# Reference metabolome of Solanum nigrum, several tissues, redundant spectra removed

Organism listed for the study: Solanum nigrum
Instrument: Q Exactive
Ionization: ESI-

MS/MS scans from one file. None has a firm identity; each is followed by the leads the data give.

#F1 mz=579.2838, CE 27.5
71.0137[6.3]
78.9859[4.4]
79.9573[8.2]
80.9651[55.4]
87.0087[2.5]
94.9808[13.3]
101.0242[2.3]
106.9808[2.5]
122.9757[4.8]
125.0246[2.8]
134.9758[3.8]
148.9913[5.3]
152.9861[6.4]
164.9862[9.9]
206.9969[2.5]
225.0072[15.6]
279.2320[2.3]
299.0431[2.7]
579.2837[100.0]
Probably SQMG 18:2, C27H48O11S, as [M-H]-.
Peaks:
71.0137 C3H3O2-
78.9859 CH3O2S-
80.9651 HO3S-
87.0087 C3H3O3-
94.9808 CH3O3S-
101.0242 C4H5O3-
106.9808 C2H3O3S-
122.9757 C2H3O4S-
125.0246 C6H5O3-
134.9758 C3H3O4S-
148.9913 C4H5O4S-
152.9861 C3H5O5S-
164.9862 C4H5O5S-
206.9969 C6H7O6S-
225.0072 C6H9O7S-
579.2837 C27H47O11S- precursor

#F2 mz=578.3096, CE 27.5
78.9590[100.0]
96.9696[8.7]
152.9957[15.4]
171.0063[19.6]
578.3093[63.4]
Likely formula C27H50NO10P ([M-H]-, ion C27H49NO10P-).
Peaks:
78.9590 O3P-
96.9696 H2O4P-
152.9957 C3H6O5P-
171.0063 C3H8O6P-
578.3093 C27H49NO10P- precursor

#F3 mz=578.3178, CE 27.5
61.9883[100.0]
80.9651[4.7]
Tentative formulas, best first: C31H48NO7S-, score 0.14.

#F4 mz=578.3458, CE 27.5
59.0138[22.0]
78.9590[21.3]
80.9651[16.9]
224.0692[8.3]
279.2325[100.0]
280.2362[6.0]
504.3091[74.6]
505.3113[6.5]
Best ion formula, uncertain: C28H53NO9P-.

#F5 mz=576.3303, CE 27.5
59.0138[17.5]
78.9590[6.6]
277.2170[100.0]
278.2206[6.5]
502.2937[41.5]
Best ion formula, uncertain: C28H51NO9P-.

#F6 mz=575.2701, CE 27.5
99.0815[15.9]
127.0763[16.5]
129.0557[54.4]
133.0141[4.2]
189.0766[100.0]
Small ions: 129.0557 C6H9O3-, 99.0815 C6H11O-.

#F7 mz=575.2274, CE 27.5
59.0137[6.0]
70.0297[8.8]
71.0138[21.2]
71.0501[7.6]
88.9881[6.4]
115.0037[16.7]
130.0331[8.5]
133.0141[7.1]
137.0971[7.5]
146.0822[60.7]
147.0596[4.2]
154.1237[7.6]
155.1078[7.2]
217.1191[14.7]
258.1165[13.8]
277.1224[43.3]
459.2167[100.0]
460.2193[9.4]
Small ions: 155.1078 C9H15O2-, 154.1237 C9H16NO-, 146.0822 C6H12NO3-, 137.0971 C9H13O-, 115.0037 C4H3O4-, 71.0501 C4H7O-, 71.0138 C3H3O2-, 70.0297 C3H4NO-, 59.0137 C2H3O2-.

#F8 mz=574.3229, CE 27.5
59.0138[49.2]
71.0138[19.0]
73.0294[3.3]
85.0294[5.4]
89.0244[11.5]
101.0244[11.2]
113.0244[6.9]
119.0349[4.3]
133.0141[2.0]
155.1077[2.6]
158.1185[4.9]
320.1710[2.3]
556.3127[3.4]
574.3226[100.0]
Likely formula C28H49NO11 ([M-H]-, ion C28H48NO11-).
Peaks:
59.0138 C2H3O2-
71.0138 C3H3O2-
73.0294 C3H5O2-
85.0294 C4H5O2-
89.0244 C3H5O3-
101.0244 C4H5O3-
113.0244 C5H5O3-
119.0349 C4H7O4-
133.0141 C4H5O5-
155.1077 C9H15O2-
158.1185 C8H16NO2-
556.3127 C28H46NO10-
574.3226 C28H48NO11- precursor

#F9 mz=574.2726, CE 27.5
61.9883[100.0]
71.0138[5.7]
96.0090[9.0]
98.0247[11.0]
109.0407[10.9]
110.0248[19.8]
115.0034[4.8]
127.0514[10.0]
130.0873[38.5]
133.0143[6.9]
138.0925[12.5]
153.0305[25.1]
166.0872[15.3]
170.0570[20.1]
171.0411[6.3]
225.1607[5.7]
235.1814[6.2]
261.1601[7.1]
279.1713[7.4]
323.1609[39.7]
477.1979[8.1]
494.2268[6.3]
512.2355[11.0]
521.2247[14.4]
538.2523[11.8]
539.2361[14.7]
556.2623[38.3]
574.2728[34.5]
Losses from the precursor: H2O to 556.2623, H2O + NH3 to 539.2361, 2 H2O to 538.2523. Small ions: 171.0411 C6H7N2O4-, 153.0305 C6H5N2O3-, 138.0925 C8H12NO-, 130.0873 C6H12NO2-, 127.0514 C5H7N2O2-, 110.0248 C5H4NO2-, 109.0407 C5H5N2O-, 98.0247 C4H4NO2-, 96.0090 C4H2NO2-, 71.0138 C3H3O2-.

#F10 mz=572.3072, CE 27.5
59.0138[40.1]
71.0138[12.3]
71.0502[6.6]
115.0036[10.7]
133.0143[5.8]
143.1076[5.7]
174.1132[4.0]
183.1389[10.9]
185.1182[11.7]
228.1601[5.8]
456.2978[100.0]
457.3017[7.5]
Small ions: 115.0036 C4H3O4-, 71.0502 C4H7O-, 71.0138 C3H3O2-, 59.0138 C2H3O2-.

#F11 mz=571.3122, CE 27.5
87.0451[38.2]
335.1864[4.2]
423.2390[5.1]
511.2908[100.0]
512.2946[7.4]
Likely formula C27H44O9 ([M+CH3COO]-, ion C29H47O11-).

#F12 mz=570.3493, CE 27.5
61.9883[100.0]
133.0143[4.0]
Tentative formulas, best first: C26H52NO12-, score 0.90.

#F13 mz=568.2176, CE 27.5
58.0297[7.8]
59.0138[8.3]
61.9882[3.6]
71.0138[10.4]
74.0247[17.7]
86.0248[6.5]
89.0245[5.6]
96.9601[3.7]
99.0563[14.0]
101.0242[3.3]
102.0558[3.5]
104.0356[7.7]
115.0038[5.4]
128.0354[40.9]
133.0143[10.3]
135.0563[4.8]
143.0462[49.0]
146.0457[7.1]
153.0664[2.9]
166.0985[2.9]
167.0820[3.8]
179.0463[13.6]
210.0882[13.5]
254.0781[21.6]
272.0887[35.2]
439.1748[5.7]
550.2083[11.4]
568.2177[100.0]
Losses from the precursor: H2O to 550.2083, C5H7NO3 to 439.1748. Small ions: 166.0985 C8H12N3O-, 143.0462 C5H7N2O3-, 135.0563 C7H7N2O-, 128.0354 C5H6NO3-, 115.0038 C4H3O4-, 104.0356 C3H6NO3-, 102.0558 C4H8NO2-, 101.0242 C4H5O3-, 99.0563 C4H7N2O-, 89.0245 C3H5O3-, 86.0248 C3H4NO2-, 74.0247 C2H4NO2-, 71.0138 C3H3O2-, 59.0138 C2H3O2-, 58.0297 C2H4NO-.

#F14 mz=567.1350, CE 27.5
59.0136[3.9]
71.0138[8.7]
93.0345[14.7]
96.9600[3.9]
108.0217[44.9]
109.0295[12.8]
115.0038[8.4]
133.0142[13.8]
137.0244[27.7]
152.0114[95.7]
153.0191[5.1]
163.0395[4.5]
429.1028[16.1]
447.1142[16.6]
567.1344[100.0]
[M-H]- of C25H28O15; a weak lead is O=C(OCC1(O)COC(OC2C(Oc3ccc(O)c(C(=O)O)c3)OC(CO)C(O)C2O)C1O)c1ccc(O)cc1 or something close to it.
Peaks:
59.0136 C2H3O2-
71.0138 C3H3O2-
93.0345 C6H5O-
108.0217 C6H4O2-•
109.0295 C6H5O2-
115.0038 C4H3O4-
133.0142 C4H5O5-
137.0244 C7H5O3-
152.0114 C7H4O4-•
153.0191 C7H5O4-
163.0395 C9H7O3-
447.1142 C18H23O13-
567.1344 C25H27O15- precursor
Candidates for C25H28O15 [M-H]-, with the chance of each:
O=C(OCC1(O)COC(OC2C(Oc3ccc(O)c(C(=O)O)c3)OC(CO)C(O)C2O)C1O)c1ccc(O)cc1: 0.51
something else: 0.49

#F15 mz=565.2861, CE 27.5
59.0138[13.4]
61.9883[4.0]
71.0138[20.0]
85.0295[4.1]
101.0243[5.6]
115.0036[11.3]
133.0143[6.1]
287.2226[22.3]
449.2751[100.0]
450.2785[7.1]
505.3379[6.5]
Likely formula C26H46O13 ([M-H]-, ion C26H45O13-).

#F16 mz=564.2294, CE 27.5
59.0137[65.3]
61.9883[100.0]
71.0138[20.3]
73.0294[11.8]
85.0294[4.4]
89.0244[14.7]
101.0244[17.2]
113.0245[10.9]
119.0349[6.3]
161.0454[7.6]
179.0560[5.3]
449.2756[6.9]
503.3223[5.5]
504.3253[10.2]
Tentative formulas, best first: C24H38NO14-, score 0.89. Assuming C24H38NO14-: peaks explained: 179.0560 C6H11O6-, 161.0454 C6H9O5-, 119.0349 C4H7O4-, 113.0245 C5H5O3-, 101.0244 C4H5O3-, 89.0244 C3H5O3-, 85.0294 C4H5O2-, 73.0294 C3H5O2-, 71.0138 C3H3O2-, 59.0137 C2H3O2-.

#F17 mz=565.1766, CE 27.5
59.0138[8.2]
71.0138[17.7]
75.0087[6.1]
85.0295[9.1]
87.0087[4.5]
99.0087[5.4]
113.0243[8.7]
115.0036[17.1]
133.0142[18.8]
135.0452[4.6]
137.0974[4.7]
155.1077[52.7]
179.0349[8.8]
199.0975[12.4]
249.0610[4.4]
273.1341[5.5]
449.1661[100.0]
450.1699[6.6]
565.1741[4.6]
Small ions: 155.1077 C9H15O2-, 115.0036 C4H3O4-, 113.0243 C5H5O3-, 99.0087 C4H3O3-, 85.0295 C4H5O2-, 75.0087 C2H3O3-, 71.0138 C3H3O2-, 59.0138 C2H3O2-. Tentative formulas, best first: C28H29N4O7S-, score 0.17.

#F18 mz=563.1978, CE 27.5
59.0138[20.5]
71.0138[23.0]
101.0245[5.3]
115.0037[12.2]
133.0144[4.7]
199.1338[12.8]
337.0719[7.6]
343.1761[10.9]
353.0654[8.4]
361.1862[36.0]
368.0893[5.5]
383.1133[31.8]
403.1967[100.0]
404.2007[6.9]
Best ion formula, uncertain: C24H35O15-.

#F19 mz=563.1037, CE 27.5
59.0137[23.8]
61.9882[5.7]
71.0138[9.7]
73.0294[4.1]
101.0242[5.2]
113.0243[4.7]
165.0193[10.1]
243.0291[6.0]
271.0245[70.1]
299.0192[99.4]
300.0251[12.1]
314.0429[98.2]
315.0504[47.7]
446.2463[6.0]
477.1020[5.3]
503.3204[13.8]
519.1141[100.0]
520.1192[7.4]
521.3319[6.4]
Likely formula C25H24O15 ([M-H]-, ion C25H23O15-).
